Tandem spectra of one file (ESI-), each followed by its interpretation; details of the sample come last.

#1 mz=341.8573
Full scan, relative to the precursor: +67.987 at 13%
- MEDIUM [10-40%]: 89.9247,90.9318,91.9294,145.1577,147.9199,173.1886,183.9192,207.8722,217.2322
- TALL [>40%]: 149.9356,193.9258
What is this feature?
Reads as inorganic or metal-containing ion. It comes off at 0.3 min. CE 21.5.

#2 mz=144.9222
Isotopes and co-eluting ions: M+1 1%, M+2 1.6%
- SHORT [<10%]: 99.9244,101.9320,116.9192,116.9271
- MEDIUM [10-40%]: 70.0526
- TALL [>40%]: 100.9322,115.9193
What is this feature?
Reads as inorganic or metal-containing ion. It comes off at 0.4 min. CE 21.5.

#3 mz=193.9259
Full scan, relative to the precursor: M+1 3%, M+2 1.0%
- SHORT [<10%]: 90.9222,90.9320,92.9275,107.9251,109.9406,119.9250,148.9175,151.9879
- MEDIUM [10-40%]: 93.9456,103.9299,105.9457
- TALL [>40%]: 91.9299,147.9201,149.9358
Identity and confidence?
Reads as inorganic or metal-containing ion. It comes off at 0.4 min. CE 21.5.

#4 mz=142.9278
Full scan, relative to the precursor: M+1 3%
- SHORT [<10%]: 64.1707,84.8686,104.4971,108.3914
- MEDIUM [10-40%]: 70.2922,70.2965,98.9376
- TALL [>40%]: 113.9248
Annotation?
Reads as inorganic or metal-containing ion. A better scan would help confirm this. It comes off at 0.4 min. CE 21.5.

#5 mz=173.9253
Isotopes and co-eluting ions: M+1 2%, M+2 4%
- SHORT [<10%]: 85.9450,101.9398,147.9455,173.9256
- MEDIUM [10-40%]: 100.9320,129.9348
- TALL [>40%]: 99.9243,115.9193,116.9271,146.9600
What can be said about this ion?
Reads as inorganic or metal-containing ion. It comes off at 0.4 min. CE 21.5.

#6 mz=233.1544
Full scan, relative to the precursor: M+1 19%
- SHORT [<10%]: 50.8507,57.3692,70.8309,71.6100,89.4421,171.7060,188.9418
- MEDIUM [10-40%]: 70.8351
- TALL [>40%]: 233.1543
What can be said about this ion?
Reads as inorganic or metal-containing ion. A better scan would help confirm this. It comes off at 0.4 min. CE 21.5.

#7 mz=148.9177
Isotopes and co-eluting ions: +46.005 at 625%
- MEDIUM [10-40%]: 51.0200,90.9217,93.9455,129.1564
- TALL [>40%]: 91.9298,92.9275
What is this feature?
Reads as inorganic or metal-containing ion. It comes off at 0.5 min. CE 21.5.

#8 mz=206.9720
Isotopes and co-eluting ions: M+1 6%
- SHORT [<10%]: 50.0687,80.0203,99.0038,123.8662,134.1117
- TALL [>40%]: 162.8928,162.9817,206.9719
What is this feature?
Reads as inorganic or metal-containing ion. It comes off at 0.5 min. CE 21.5.

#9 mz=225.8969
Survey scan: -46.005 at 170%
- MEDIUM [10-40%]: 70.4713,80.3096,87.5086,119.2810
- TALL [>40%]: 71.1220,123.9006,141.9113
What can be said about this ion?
Reads as inorganic or metal-containing ion. A better scan would help confirm this. It comes off at 0.5 min. CE 21.5.

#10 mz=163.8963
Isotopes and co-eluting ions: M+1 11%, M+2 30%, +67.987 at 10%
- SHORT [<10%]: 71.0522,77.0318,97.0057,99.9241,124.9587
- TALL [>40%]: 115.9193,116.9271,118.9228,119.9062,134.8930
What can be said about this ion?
Reads as inorganic or metal-containing ion. It comes off at 0.5 min. CE 21.5.

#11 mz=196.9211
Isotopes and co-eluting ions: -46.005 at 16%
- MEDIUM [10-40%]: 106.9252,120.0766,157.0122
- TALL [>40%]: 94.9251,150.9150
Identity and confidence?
Reads as inorganic or metal-containing ion. A better scan would help confirm this. It comes off at 0.5 min. CE 21.5.

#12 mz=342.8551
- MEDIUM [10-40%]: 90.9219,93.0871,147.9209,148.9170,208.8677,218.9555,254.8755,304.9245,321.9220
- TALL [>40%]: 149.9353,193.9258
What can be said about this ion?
Reads as inorganic or metal-containing ion. It comes off at 0.5 min. CE 21.5.

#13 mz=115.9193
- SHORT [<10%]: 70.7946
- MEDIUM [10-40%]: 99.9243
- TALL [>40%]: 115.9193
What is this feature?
Reads as inorganic or metal-containing ion. A better scan would help confirm this. It comes off at 0.5 min. CE 21.5.

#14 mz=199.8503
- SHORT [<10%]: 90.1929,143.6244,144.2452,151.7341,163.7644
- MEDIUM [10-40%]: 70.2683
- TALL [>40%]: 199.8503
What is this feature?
Reads as inorganic or metal-containing ion. A better scan would help confirm this. It comes off at 0.6 min. CE 21.5.

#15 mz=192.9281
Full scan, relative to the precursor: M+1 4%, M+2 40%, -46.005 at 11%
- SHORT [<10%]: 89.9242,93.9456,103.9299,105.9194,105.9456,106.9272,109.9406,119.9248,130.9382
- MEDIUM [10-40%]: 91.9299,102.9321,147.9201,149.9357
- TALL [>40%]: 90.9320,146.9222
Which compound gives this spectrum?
Reads as inorganic or metal-containing ion. It comes off at 0.6 min. CE 21.5.

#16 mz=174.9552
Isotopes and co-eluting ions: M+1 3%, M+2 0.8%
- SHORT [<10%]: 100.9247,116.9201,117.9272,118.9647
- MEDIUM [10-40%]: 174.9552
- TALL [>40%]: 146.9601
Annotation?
Reads as inorganic or metal-containing ion. It comes off at 0.6 min. CE 21.5.

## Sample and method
Source: Solanum lycopersicum
Mass spectrometer: Thermo Q Exactive Plus Orbitrap
Study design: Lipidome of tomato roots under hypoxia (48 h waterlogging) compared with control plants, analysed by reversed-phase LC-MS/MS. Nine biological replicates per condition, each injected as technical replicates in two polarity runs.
Treatment: control (no waterlogging)
Material: roots
Method: C30 reversed phase, negative mode
Extract: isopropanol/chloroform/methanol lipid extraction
Strain: Moneymaker
Data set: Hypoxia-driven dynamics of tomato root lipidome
